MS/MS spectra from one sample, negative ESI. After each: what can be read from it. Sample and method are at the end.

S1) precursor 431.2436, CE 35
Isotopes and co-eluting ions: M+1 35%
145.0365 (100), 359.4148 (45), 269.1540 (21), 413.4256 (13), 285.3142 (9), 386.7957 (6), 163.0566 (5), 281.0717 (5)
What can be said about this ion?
The ion is C25H35O6-. This scan alone may not settle the call. Some main peaks are unassigned, so the spectrum may be mixed. RT = 5073 s

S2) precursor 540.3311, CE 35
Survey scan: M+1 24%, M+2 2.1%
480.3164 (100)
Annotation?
Ion formula probably C25H51NO9P-. RT = 5088 s

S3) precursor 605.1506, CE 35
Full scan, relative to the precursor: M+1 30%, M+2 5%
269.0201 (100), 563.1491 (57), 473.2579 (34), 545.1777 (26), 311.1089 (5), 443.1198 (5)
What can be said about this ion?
Ion formula probably C28H29O15-. This scan alone may not settle the call. Some main peaks are unassigned, so the spectrum may be mixed. RT = 5047 s

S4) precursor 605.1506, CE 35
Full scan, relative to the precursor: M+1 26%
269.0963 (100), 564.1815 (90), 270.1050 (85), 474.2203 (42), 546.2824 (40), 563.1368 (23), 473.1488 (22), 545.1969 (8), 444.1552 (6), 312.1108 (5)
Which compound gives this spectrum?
Ion formula probably C28H29O15-. This scan alone may not settle the call. RT = 5080 s

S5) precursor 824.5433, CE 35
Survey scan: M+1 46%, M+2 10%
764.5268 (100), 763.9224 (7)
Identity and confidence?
Probably PE O-38:6;O, C43H76NO8P, as [M+CH3COO]-. (p = 0.72). RT = 5072 s.
Peak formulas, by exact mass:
- 764.5268 C43H75NO8P- (loss of C2H4O2)

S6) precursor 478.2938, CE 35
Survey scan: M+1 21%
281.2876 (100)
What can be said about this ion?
Ion formula probably C23H45NO7P-. This scan alone may not settle the call. RT = 5073 s

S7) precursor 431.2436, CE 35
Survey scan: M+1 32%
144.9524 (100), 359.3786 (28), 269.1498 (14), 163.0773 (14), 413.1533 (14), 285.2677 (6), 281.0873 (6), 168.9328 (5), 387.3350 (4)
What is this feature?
The ion is C25H35O6-. This scan alone may not settle the call. Some main peaks are unassigned, so the spectrum may be mixed. RT = 5070 s

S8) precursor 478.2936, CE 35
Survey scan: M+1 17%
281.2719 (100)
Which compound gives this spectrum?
A weak lead: LPE 18:1, C23H46NO7P, [M-H]-. This scan alone may not settle the call. (p = 0.67). RT = 5067 s

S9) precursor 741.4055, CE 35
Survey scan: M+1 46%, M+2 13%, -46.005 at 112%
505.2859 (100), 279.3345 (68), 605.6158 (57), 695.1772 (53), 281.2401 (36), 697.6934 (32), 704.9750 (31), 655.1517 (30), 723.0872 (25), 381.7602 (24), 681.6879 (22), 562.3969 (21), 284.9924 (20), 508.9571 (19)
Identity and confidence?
Ion formula probably C38H61O14-. Some main peaks are unassigned, so the spectrum may be mixed. RT = 5075 s

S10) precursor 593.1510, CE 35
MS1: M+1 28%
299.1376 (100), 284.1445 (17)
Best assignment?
Ion formula probably C27H29O15-. This scan alone may not settle the call. RT = 5045 s

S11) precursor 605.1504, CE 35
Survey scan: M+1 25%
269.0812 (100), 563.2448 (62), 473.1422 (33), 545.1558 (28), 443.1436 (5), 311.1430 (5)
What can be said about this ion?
Ion formula probably C28H29O15-. This scan alone may not settle the call. RT = 5083 s

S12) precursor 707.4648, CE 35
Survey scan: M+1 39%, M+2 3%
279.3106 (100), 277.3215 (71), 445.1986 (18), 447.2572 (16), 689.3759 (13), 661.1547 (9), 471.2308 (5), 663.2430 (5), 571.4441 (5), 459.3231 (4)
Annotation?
Ion formula probably C38H69NaO8P-. This ion alone may not settle the call. Some main peaks are unassigned, so the spectrum may be mixed. RT = 5094 s

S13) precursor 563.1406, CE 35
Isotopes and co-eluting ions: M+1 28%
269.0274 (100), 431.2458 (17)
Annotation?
Ion formula probably C26H27O14-. Some main peaks are unassigned, so the spectrum may be mixed. RT = 5090 s

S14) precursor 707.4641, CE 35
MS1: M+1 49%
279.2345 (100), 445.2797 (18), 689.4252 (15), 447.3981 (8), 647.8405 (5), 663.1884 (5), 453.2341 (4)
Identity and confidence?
Ion formula probably C38H69NaO8P-. This ion alone may not settle the call. RT = 5059 s

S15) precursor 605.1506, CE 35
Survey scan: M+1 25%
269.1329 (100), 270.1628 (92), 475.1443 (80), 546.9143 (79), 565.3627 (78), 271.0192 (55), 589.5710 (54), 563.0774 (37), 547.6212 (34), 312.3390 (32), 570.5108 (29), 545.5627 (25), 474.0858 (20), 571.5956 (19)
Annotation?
Ion formula probably C28H29O15-. Some main peaks are unassigned, so the spectrum may be mixed. RT = 5050 s

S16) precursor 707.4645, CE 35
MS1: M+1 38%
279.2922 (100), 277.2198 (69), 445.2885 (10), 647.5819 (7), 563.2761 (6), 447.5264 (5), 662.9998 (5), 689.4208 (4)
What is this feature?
Ion formula probably C38H69NaO8P-. This ion alone may not settle the call. Some main peaks are unassigned, so the spectrum may be mixed. RT = 5093 s

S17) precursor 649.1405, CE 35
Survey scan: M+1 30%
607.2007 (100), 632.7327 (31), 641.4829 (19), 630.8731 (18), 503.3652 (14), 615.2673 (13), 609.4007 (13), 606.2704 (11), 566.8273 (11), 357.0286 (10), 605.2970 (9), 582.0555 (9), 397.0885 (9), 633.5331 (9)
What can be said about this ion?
Ion formula probably C29H29O17-. Some main peaks are unassigned, so the spectrum may be mixed. RT = 5068 s

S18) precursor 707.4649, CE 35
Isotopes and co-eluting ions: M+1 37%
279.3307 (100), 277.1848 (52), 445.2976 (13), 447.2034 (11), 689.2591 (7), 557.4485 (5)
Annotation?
Ion formula probably C38H69NaO8P-. This ion alone may not settle the call. Some main peaks are unassigned, so the spectrum may be mixed. RT = 5056 s

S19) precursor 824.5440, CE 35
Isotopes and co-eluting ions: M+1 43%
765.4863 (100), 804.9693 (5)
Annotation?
Ion formula probably C45H79NO10P-. Some main peaks are unassigned, so the spectrum may be mixed. RT = 5095 s

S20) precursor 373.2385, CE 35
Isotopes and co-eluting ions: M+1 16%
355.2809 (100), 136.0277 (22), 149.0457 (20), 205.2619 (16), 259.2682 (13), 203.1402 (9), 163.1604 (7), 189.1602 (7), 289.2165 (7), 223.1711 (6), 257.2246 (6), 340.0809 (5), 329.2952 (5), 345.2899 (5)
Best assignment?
Ion formula probably C23H33O4-. This scan alone may not settle the call. Some main peaks are unassigned, so the spectrum may be mixed. RT = 5069 s

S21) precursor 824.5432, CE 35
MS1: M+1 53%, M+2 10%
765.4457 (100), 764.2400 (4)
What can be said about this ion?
Ion formula probably C45H79NO10P-. Some main peaks are unassigned, so the spectrum may be mixed. RT = 5059 s

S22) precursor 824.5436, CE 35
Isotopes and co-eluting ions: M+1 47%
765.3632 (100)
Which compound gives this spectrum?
Ion formula probably C45H79NO10P-. Some main peaks are unassigned, so the spectrum may be mixed. RT = 5061 s

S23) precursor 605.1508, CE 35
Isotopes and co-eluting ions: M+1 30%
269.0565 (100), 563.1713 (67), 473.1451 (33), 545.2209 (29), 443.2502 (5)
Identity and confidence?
Ion formula probably C28H29O15-. Some main peaks are unassigned, so the spectrum may be mixed. RT = 5077 s

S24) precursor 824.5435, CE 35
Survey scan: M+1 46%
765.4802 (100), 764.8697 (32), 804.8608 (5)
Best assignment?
Ion formula probably C45H79NO10P-. This scan alone may not settle the call. Some main peaks are unassigned, so the spectrum may be mixed. RT = 5065 s

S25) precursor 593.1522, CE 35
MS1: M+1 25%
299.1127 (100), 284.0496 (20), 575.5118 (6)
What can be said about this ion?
Ion formula probably C27H29O15-. This scan alone may not settle the call. (p = 0.87). RT = 5050 s.
Peak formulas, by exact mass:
- 299.1127 C14H19O7-
Possible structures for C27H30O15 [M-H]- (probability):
- COc1cc(-c2cc(=O)c3c(O)cc(OC4OC(CO)C(O)C(O)C4OC4OC(CO)C(O)C4O)cc3o2)ccc1O 0.08
- 3'-Methoxyapiin, COc1cc(-c2cc(=O)c3c(O)cc(OC4OC(CO)C(O)C(O)C4OC4OCC(O)(CO)C4O)cc3o2)ccc1O 0.04
- COc1c(OC2OC(COC3OCC(O)(CO)C3O)C(O)C(O)C2O)cc2occ(-c3ccc(O)cc3)c(=O)c2c1O 0.04
- COc1ccc(-c2cc(=O)c3c(O)cc(OC4OC(COC5OCC(O)C(O)C5O)C(O)C(O)C4O)cc3o2)cc1O 0.03
- COc1cc(OC2OC(COC3OCC(O)(CO)C3O)C(O)C(O)C2O)c2c(-c3ccc(O)c(O)c3)cc(=O)oc2c1 0.03
- other 0.78

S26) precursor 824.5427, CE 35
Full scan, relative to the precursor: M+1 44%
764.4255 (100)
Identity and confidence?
The ion is C45H79NO10P-. This scan alone may not settle the call. Some main peaks are unassigned, so the spectrum may be mixed. RT = 5075 s

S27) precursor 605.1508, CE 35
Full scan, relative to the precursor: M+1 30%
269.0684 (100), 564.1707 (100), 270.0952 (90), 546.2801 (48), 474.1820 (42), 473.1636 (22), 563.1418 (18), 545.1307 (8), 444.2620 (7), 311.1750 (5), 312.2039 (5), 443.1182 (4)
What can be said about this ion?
Ion formula probably C28H29O15-. This scan alone may not settle the call. Some main peaks are unassigned, so the spectrum may be mixed. RT = 5079 s

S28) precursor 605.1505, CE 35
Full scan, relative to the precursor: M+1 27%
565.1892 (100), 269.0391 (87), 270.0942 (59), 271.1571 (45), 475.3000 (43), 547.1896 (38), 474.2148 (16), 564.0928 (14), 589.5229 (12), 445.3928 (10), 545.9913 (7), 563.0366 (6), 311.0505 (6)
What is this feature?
Ion formula probably C28H29O15-. Some main peaks are unassigned, so the spectrum may be mixed. RT = 5056 s

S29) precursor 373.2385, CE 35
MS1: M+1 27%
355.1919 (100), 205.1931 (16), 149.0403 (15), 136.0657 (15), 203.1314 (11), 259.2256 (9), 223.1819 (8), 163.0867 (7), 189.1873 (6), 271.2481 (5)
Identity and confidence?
Ion formula probably C23H33O4-. This scan alone may not settle the call. Some main peaks are unassigned, so the spectrum may be mixed. RT = 5073 s

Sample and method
Listed for the study as a whole: Petroselinum crispum, blank sample
Acquired on: LTQ-FT (Thermo Fisher Scientific)
Sample: organism: Petroselinum crispum; treatment: greenhouse grown; tissue: shoot
Dataset: LC-MS analysis of parsley
Repository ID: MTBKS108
